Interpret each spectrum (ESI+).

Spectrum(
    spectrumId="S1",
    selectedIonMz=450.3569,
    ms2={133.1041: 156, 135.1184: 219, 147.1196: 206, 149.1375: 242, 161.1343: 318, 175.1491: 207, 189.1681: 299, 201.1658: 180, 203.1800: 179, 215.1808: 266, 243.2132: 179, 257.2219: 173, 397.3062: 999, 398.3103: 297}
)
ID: C27H48NO4+; most likely C27H44O4 as [M+NH4]+. No structure assigned. Retention time: 6.4 min.

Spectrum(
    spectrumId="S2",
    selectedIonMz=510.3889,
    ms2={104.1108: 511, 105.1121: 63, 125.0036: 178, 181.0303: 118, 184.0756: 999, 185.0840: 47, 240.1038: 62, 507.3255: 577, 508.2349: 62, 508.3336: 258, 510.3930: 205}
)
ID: Composition C26H57NO6P+; not identified further. Retention time: 6.7 min.

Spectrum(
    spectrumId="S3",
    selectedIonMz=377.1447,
    ms2={110.0628: 39, 120.0842: 30, 130.0703: 32, 155.0576: (42, "C5H7N4O2+"), 166.0929: 61, 172.0880: (117, "C10H10N3+"), 216.0816: (92, "C16H10N+"), 243.0896: 999, 244.0927: 137, 245.0791: 32, 359.1174: 31, 377.1436: (161, "precursor")}
)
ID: [M+H]+ of C17H20N4O6; best candidate, uncertain: Riboflavin, Cc1cc2nc3c(=O)[nH]c(=O)nc-3n(CC(O)C(O)C(O)CO)c2cc1C. Class: Pteridines and derivatives. Confidence 0.58. Retention time: 2.7 min.
Ranked candidates for C17H20N4O6 [M+H]+: Riboflavin, Cc1cc2nc3c(=O)[nH]c(=O)nc-3n(CC(O)C(O)C(O)CO)c2cc1C (0.58); Cc1ccc2c(nc3c(=O)[nH]c(=O)nc-3n2CC(O)C(O)C(O)CO)c1C (0.07); none of these (0.35)

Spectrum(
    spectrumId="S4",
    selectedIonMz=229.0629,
    ms2={128.0516: (80, "C9H6N+"), 155.0641: 693, 156.0475: 479, 157.0501: 99, 183.0090: 34, 183.0559: (892, "C11H7N2O+"), 184.0594: 112, 185.0643: 33, 201.0675: (999, "C11H9N2O2+"), 202.0706: 140, 211.0444: 75, 229.0609: (96, "precursor")}
)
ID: C12H9N2O3+; most likely C12H8N2O3 as [M+H]+. No structure assigned. A better scan would help confirm this. Confidence 0.89. Retention time: 3.5 min.
Ranked candidates for C12H8N2O3 [M+H]+: 6-Hydroxy-beta-carboline-1-carboxylic acid, O=C(O)c1nccc2c1[nH]c1ccc(O)cc12 (0.06); 1-hydroxy-9H-pyrido[3,4-b]indole-3-carboxylic acid, O=C(O)c1cc2c([nH]c3ccccc32)c(O)n1 (0.05); none of these (0.89)

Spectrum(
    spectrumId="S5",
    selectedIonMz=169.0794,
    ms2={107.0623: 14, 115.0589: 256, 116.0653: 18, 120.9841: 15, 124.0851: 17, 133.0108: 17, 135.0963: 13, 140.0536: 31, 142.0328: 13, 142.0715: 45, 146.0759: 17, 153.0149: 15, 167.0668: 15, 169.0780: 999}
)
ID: Ranked ion formulas (unconfirmed): C8H13N2S+, score 0.28. Retention time: 3.2 min.

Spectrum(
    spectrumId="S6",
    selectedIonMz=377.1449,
    ms2={99.0433: 37, 118.0891: 48, 129.1033: 37, 172.0898: 132, 182.0947: 40, 188.0753: 51, 190.1031: 50, 198.0712: (53, "C4H12N3O6+"), 216.0748: 139, 218.0942: 36, 243.0878: 999, 244.0943: (178, "C9H14N3O5+"), 260.1096: 40, 377.1435: (286, "precursor")}
)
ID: Likely Riboflavin, Cc1cc2nc3c(=O)[nH]c(=O)nc-3n(CC(O)C(O)C(O)CO)c2cc1C (C17H20N4O6, [M+H]+). Class: Pteridines and derivatives. Confidence 0.77. Retention time: 2.7 min.
Ranked candidates for C17H20N4O6 [M+H]+: Riboflavin, Cc1cc2nc3c(=O)[nH]c(=O)nc-3n(CC(O)C(O)C(O)CO)c2cc1C (0.77); Cc1cc2nc(-c3nnco3)c(=O)n(CC(O)C(O)C(O)CO)c2cc1C (0.07); Cc1cc2nc3[nH]c(=O)n(CC(O)C(O)C(O)CO)c(=O)c3nc2cc1C (0.05); none of these (0.11)

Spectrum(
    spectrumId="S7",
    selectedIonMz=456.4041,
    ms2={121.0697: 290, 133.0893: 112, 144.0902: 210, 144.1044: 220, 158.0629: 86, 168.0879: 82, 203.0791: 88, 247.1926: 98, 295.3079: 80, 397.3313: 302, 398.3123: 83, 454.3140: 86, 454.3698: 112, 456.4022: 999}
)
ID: Ion formula probably C27H54NO4+. Retention time: 6.7 min.

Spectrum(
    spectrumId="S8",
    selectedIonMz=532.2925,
    ms2={126.0253: 778, 145.1044: (407, "C8H17S+"), 147.1212: (351, "C8H19S+"), 157.1073: 287, 159.1218: (367, "C9H19S+"), 185.1314: (335, "C14H17+"), 199.1477: (458, "C15H19+"), 213.1212: 284, 224.0594: (396, "C7H14NO5S+"), 253.1933: (374, "C19H25+"), 335.2314: 427, 460.2480: (449, "C26H38NO4S+"), 478.2609: (999, "C26H40NO5S+"), 479.2719: (301, "C23H43O8S+")}
)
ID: Ion formula probably C26H46NO8S+. Class: Steroids and steroid derivatives. Confidence 0.78. Retention time: 3.4 min.
Ranked candidates for C26H45NO8S [M+H]+: CC(CCC(=O)NCCS(=O)(=O)O)C1CCC2(O)C3C(O)CC4CC(O)CC(O)C4(C)C3CCC12C (0.23); CCC12CCC(O)CC1C(O)C(O)C1C3CCC(C(C)CCC(=O)NCCS(=O)(=O)O)C3C(O)CC12 (0.10); CC(CCC(=O)NCCS(=O)(=O)O)C1CCC2C3C(O)CC4C(O)C(O)CCC4(C)C3CC(O)C12C (0.05); none of these (0.62)

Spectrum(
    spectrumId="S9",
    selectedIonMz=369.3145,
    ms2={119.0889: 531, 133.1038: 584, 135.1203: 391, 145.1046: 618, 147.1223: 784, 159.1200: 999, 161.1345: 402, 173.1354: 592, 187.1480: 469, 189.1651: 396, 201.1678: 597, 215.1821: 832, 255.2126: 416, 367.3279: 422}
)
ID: Composition C26H41O+; not identified further. A better scan would help confirm this. Much of the strong signal is not assigned to this ion. Retention time: 6.6 min.

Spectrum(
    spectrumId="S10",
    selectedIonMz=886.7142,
    ms2={109.1032: (100, "C8H13+"), 127.1148: 98, 255.2131: (92, "C19H27+"), 363.3055: (727, "C27H39+"), 364.3070: 158, 381.3141: (999, "C27H41O+"), 382.3226: 258, 383.3243: 87, 399.3243: (536, "C27H43O2+"), 400.3310: 157, 417.3375: (328, "C27H45O3+"), 418.3450: 81, 452.3690: 158, 457.3293: (99, "C29H45O4+")}
)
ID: Ion formula probably C54H96NO8+. This ion alone may not settle the call. Confidence 0.71. Retention time: 5.8 min.

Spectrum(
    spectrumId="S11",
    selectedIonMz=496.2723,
    ms2={126.0257: 999, 145.1024: (251, "C11H13+"), 159.1189: 506, 161.1349: (293, "C9H21S+"), 173.1344: 311, 185.1328: (287, "C14H17+"), 199.1532: (544, "C12H23S+"), 208.0641: (684, "C7H14NO4S+"), 211.1489: (347, "C16H19+"), 213.1659: 265, 227.1402: 247, 253.1991: (347, "C16H29S+"), 337.2510: (575, "C24H33O+"), 462.2608: 819}
)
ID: Ion formula probably C26H42NO6S+. Confidence 0.77. Retention time: 3.7 min.

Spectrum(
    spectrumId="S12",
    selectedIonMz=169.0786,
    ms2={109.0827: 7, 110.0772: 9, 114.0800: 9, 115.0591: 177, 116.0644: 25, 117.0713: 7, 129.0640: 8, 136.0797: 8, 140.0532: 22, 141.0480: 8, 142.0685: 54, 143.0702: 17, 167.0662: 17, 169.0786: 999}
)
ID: Ranked ion formulas (unconfirmed): C8H13N2S+, score 0.58. The first would be C8H12N2S as [M+H]+. Under C8H13N2S+: fragments: 142.0685 C7H12NS+, 141.0480 C6H9N2S+, 140.0532 C7H10NS+, 115.0591 C6H11S+. Precursor loses HCN to 142.0685. Retention time: 3.4 min.

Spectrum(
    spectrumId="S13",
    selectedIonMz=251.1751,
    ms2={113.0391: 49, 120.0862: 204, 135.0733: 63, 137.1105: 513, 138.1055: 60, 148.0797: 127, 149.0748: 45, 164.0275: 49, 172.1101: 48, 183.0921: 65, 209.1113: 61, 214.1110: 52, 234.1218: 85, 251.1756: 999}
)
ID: Ion formula probably C14H23N2O2+. A better scan would help confirm this. Retention time: 2.9 min.

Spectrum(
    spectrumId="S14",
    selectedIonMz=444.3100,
    ms2={95.0835: 73, 119.0546: 127, 123.0445: (110, "C7H7O2+"), 136.0790: 999, 137.0831: 89, 139.1143: 69, 141.0196: (175, "C6H5O4+"), 147.0463: (121, "C9H7O2+"), 161.1398: 87, 165.0561: (581, "C9H9O3+"), 166.0890: 72, 182.0830: (413, "C9H12NO3+"), 203.0744: 71, 203.1103: 117}
)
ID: Composition C27H42NO4+; not identified further. Class: Carboxylic acids and derivatives. Confidence 0.98. Retention time: 6.6 min.

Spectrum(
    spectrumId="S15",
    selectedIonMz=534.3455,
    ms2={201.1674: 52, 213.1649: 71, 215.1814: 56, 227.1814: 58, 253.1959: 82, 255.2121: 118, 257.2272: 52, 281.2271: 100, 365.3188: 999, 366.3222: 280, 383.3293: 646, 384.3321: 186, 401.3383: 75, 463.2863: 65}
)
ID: Ion formula probably C27H52NO7S+. Retention time: 5.3 min.

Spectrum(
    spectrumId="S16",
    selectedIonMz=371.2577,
    ms2={107.0909: 270, 145.1035: (680, "C11H13+"), 147.1201: 357, 149.1370: 271, 159.1196: 614, 161.1365: 385, 173.1357: 485, 187.1499: (412, "C14H19+"), 199.1491: (281, "C15H19+"), 201.1661: (262, "C15H21+"), 253.1949: (390, "C19H25+"), 255.2105: (999, "C19H27+"), 256.2144: 271, 353.2455: (301, "C24H33O2+")}
)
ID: Tentatively 3-Dehydrocholic acid, CC(CCC(=O)O)C1CCC2C3C(O)CC4CC(=O)CCC4(C)C3CC(O)C12C or a related isomer (C24H38O5, [M+H-2H2O]+). Class: Steroids and steroid derivatives. A better scan would help confirm this. Confidence 0.64. Retention time: 4.7 min.
Ranked candidates for C24H38O5 [M+H-2H2O]+: 3-Dehydrocholic acid, CC(CCC(=O)O)C1CCC2C3C(O)CC4CC(=O)CCC4(C)C3CC(O)C12C (0.18); none of these (0.82)

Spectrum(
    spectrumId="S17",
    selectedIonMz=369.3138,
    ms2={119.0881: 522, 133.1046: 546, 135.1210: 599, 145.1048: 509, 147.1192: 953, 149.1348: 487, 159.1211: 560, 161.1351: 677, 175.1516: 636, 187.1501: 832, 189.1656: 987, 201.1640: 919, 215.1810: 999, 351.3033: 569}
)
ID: Composition C26H41O+; not identified further. A better scan would help confirm this. Retention time: 6.5 min.

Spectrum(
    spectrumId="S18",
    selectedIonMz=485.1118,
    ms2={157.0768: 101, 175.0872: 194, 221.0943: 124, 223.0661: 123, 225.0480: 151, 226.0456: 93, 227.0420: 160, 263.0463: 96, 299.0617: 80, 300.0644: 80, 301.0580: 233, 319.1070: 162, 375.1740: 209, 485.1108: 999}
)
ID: Ion formula probably C23H21F3N2NaO3S+. This ion alone may not settle the call. Confidence 0.85. Retention time: 7.0 min.

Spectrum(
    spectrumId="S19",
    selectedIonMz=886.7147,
    ms2={127.1158: 221, 255.2062: 140, 363.2981: 503, 365.3224: (323, "C27H41+"), 379.3010: (128, "C27H39O+"), 381.3138: (999, "C27H41O+"), 382.3186: 210, 383.3300: (499, "C27H43O+"), 399.3228: (792, "C27H43O2+"), 400.3237: 184, 417.3377: (837, "C27H45O3+"), 418.3352: (205, "C26H44NO3+"), 452.3710: (255, "C27H50NO4+"), 457.3252: 133}
)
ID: Tentatively C=CCOCCCC(C)C1CCC2C3C(O)CC4CC(O)CCC4(C)C3CC(O)C12C or a related isomer (C27H46O4, [2M+NH4]+). Class: Steroids and steroid derivatives. This ion alone may not settle the call. Confidence 0.51. Retention time: 5.7 min.

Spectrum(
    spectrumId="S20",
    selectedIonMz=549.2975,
    ms2={126.0237: 38, 255.2130: (66, "C19H27+"), 259.0757: 74, 476.2435: 31, 513.2771: 338, 514.2828: 135, 515.2691: 32, 531.2872: (999, "C30H40N2NaO5+"), 532.2910: 289, 533.2910: 142, 549.2975: (730, "precursor")}
)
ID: C30H42N2NaO6+; most likely C30H42N2O6 as [M+Na]+. No structure assigned. Confidence 0.70. Retention time: 3.7 min.

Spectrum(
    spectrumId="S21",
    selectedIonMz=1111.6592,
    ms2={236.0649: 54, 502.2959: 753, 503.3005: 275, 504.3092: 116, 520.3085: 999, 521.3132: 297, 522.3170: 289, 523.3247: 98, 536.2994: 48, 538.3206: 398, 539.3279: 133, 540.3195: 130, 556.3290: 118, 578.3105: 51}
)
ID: Ion formula probably C58H99N2O14S2+. Much of the strong signal is not assigned to this ion. Retention time: 5.0 min.

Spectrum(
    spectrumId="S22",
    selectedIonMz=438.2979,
    ms2={97.1063: 108, 158.0868: 122, 173.1340: (99, "C13H17+"), 175.1212: 213, 175.1490: (105, "C13H19+"), 177.1670: 122, 201.1683: 97, 217.1917: 104, 266.2852: (999, "C18H36N+"), 267.2889: 249, 284.2957: (300, "C18H38NO+"), 296.2447: 128, 379.2799: 247, 420.2980: 116}
)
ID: A weak lead: LPE O-16:1, C21H44NO6P, [M+H]+. A better scan would help confirm this. Confidence 0.56. Retention time: 6.1 min.

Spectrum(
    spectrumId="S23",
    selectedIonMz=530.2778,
    ms2={126.0261: 72, 144.0964: 43, 213.1243: 69, 225.1310: (55, "C13H21OS+"), 305.2271: 85, 323.2344: 40, 333.2258: 61, 351.2202: 135, 352.2378: (44, "C16H34NO7+"), 369.1113: 40, 369.2402: (999, "C24H33O3+"), 370.2426: 295, 458.2074: 48, 494.2657: 58}
)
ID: Ion formula probably C26H44NO8S+. Class: Steroids and steroid derivatives. Confidence 0.88. Retention time: 3.3 min.

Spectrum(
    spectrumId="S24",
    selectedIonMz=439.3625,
    ms2={112.0914: 123, 115.0903: 84, 116.0752: 220, 130.1014: 63, 158.0958: (573, "C11H12N+"), 159.0995: 51, 175.1217: (491, "C11H15N2+"), 176.1224: 52, 379.3351: (39, "C23H43N2O2+"), 380.3151: (233, "C23H42NO3+"), 381.3192: 66, 422.3370: (154, "C24H44N3O3+"), 423.3434: 51, 439.3619: (999, "precursor")}
)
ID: A weak lead: FA 18:1 amide of arginine, C24H46N4O3, [M+H]+. Confidence 0.50. Retention time: 5.7 min.

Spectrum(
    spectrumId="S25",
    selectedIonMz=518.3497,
    ms2={95.0906: 187, 135.1231: 245, 147.1190: 240, 149.1355: 169, 161.1355: (271, "C9H21S+"), 175.1502: 290, 184.0763: (176, "C12H10NO+"), 201.1644: (248, "C15H21+"), 215.1772: 316, 229.1974: 165, 243.2051: 221, 367.3365: (451, "C24H47S+"), 465.3029: (999, "C27H45O4S+"), 466.3023: (201, "C26H44NO4S+")}
)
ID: Composition C27H52NO6S+; not identified further. Class: Steroids and steroid derivatives. A better scan would help confirm this. Confidence 0.95. Retention time: 6.1 min.

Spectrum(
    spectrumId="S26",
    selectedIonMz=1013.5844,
    ms2={208.0654: (99, "C7H14NO4S+"), 337.2519: 154, 338.2567: 46, 460.2481: 51, 462.2654: 686, 463.2694: 197, 464.2694: 65, 478.2599: 95, 480.2759: 999, 481.2804: 299, 482.2773: 80, 498.2873: 212, 499.2921: 64, 516.2963: 64}
)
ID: Ion formula probably C52H89N2O13S2+. This ion alone may not settle the call. Confidence 0.54. Retention time: 4.1 min.

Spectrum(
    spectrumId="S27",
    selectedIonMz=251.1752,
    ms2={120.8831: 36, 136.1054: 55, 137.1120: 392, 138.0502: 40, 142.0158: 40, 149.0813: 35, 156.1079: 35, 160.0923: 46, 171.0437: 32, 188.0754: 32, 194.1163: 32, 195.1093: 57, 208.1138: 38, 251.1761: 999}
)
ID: Ion formula probably C14H23N2O2+. A better scan would help confirm this. Retention time: 2.8 min.

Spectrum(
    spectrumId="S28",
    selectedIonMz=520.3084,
    ms2={126.0267: 790, 148.0072: (999, "C4H6NO3S+"), 149.1368: 336, 159.1156: (310, "C12H15+"), 175.1500: 420, 185.1372: (311, "C11H21S+"), 201.1631: (573, "C15H21+"), 208.0687: 526, 215.1816: 799, 321.2562: (535, "C24H33+"), 339.2685: (333, "C24H35O+"), 464.2787: 559, 465.2823: 416, 486.2627: 367}
)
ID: C29H46NO5S+; most likely C29H49NO7S as [M+H-2H2O]+. No structure assigned. A better scan would help confirm this. Confidence 0.70. Retention time: 5.0 min.
Ranked candidates for C29H49NO7S [M+H-2H2O]+: CC(C(=O)CCC(C)C1CCC2C3C(O)CC4CC(O)CCC4(C)C3CCC12C)C(=O)NCCS(=O)(=O)O (in silico) (0.11); none of these (0.89)

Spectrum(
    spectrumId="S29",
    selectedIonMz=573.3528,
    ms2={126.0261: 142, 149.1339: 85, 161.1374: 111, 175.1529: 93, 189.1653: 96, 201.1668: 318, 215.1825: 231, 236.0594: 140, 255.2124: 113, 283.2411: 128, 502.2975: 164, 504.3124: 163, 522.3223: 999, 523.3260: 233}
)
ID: Composition C29H53N2O7S+; not identified further. A better scan would help confirm this. Retention time: 5.0 min.

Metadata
Source given for the study: animalia
Acquired on: maXis
Preparation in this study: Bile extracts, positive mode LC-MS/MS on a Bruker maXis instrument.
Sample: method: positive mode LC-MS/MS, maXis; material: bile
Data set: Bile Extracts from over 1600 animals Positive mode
Keywords: Bile Acids, Animals, Bile Salts
